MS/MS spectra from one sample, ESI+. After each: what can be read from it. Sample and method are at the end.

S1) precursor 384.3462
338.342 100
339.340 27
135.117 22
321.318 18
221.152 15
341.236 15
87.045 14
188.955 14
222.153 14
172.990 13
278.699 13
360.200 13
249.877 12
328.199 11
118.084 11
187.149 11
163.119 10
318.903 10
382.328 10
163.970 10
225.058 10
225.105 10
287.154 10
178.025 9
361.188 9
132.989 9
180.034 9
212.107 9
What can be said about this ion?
Tentative composition C23H46NO3+. It comes off at 613 s.

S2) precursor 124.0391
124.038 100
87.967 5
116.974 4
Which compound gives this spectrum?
Ion formula C6H6NO2+; adduct and structure open. This scan alone may not settle the call. It comes off at 609 s.

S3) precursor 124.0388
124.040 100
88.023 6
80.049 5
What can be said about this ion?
Tentative composition C6H6NO2+. This scan alone may not settle the call. It comes off at 643 s.

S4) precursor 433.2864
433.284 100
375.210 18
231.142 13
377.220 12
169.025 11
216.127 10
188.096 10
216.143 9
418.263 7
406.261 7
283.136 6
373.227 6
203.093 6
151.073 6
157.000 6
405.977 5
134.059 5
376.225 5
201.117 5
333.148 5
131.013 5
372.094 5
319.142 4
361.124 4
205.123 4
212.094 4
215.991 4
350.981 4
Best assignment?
Tentative composition C28H37N2O2+. This scan alone may not settle the call. It comes off at 639 s.

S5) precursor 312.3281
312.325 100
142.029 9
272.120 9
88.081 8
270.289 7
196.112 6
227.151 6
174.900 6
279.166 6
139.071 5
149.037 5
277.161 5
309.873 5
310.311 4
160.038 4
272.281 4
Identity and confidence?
Tentative composition C20H42NO+. This scan alone may not settle the call. It comes off at 645 s.

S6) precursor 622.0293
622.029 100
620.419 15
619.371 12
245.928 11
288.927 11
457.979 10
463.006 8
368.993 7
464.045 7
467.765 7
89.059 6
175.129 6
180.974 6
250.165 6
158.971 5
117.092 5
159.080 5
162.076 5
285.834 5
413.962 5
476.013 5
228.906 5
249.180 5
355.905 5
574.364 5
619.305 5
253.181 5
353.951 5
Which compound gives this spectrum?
Low-mass fragments fit 117.092 C6H13O2+, 89.059 C4H9O2+. Commonly read as 89.059 (polyethylene glycol unit), though other structures fit. No confident formula. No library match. It comes off at 643 s.

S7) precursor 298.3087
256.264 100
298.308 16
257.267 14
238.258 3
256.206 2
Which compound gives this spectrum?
Ion C19H40NO+, likely [M+H]+ of C19H39NO; structure open. This scan alone may not settle the call. It comes off at 636 s.
Peak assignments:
- 256.264 C16H34NO+ (loss of C3H6)
- 298.308 C19H40NO+ precursor
Possible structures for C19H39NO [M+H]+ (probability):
- Palmitoylisopropylamide, CCCCCCCCCCCCCCCC(=O)NC(C)C, p=30%
- Hexadecanoic acid propylamide, CCCCCCCCCCCCCCCC(=O)NCCC, p=3%
- not listed, p=67%

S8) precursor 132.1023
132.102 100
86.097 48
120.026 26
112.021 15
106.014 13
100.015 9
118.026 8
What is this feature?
[M+H]+ of C6H13NO2; a weak lead is Leucine, CC(C)CC(N)C(=O)O or something close to it. It comes off at 658 s.

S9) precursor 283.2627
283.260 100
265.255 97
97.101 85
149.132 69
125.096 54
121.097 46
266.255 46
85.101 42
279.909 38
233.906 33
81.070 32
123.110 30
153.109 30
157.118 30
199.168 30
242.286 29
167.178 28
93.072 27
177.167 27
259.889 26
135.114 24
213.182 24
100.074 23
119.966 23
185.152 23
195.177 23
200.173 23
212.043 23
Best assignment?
Ion formula C18H35O2+; adduct and structure open. Some main peaks are unassigned, so the spectrum may be mixed. It comes off at 618 s.

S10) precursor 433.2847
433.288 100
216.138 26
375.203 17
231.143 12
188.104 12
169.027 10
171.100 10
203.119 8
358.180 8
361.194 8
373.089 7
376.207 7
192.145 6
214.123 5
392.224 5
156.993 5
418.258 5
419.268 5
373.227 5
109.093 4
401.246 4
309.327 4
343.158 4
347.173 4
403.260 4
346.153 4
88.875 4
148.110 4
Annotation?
Tentative composition C28H37N2O2+. It comes off at 640 s.

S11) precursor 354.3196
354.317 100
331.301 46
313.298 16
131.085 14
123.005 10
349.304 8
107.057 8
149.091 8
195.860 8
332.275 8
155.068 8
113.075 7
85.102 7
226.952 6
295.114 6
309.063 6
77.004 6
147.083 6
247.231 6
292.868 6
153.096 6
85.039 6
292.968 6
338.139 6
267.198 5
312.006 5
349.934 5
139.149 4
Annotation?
Low-mass fragments fit 149.091 C5H13N2O3+, 139.149 C10H19+, 131.085 C10H11+, 85.102 C6H13+, 85.039 C3H5N2O+. No confident formula. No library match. It comes off at 652 s.

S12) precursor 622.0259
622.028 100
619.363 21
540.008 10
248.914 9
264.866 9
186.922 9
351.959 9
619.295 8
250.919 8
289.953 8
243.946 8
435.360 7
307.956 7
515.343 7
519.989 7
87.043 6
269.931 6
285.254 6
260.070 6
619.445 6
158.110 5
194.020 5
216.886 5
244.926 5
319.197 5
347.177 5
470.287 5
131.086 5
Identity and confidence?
Low-mass fragments fit 131.086 C10H11+, 87.043 C4H7O2+. No confident formula. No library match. It comes off at 644 s.

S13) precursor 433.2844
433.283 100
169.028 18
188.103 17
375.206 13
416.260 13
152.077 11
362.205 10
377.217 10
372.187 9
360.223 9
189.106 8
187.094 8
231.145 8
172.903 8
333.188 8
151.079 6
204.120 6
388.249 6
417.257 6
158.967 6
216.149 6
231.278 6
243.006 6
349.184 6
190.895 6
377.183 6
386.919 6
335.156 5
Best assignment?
Tentative composition C28H37N2O2+. This scan alone may not settle the call. It comes off at 638 s.

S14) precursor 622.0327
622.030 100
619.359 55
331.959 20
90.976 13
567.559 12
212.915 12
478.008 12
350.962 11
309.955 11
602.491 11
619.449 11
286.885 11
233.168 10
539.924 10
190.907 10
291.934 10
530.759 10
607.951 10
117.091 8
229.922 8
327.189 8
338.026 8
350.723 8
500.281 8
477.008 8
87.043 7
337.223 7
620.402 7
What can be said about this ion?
Low-mass fragments fit 117.091 C6H13O2+, 87.043 C4H7O2+. No confident formula. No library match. It comes off at 639 s.

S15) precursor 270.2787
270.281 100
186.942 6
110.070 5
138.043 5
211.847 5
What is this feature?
Tentative composition C17H36NO+. It comes off at 642 s.

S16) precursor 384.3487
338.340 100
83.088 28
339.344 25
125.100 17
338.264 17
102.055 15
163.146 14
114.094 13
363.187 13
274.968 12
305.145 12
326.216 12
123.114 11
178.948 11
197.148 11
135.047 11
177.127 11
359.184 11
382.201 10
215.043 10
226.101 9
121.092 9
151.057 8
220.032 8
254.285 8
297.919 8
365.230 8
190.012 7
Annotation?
Tentative composition C23H46NO3+. Some main peaks are unassigned, so the spectrum may be mixed. It comes off at 616 s.

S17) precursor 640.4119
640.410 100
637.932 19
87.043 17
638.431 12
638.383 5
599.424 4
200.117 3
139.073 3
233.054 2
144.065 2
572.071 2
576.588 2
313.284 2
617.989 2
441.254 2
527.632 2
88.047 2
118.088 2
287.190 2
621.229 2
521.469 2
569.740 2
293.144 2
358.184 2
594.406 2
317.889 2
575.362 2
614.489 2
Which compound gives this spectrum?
Low-mass fragments fit 144.065 C6H10NO3+, 87.043 C4H7O2+. No confident formula. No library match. It comes off at 670 s.

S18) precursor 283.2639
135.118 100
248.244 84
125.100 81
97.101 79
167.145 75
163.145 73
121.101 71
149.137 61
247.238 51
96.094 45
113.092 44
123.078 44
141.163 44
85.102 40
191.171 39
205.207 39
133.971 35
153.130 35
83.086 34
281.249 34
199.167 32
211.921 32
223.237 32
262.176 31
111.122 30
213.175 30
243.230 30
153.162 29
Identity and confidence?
Low-mass fragments fit 141.163 C10H21+, 97.101 C7H13+, 85.102 C6H13+, 83.086 C6H11+. No confident formula. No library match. It comes off at 619 s.

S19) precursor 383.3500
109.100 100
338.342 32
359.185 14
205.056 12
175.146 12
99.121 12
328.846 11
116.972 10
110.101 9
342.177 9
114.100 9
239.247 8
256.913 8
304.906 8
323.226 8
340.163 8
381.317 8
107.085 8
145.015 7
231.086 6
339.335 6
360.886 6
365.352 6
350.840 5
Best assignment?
Ion C24H47O3+, likely [M+H]+ of C24H46O3; structure open. This scan alone may not settle the call. It comes off at 625 s.
Peak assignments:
- 107.085 C8H11+
- 109.100 C8H13+

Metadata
Species: Mus musculus
MS platform: maXis
Material: cecum
Data set: CalTech murine model autism study
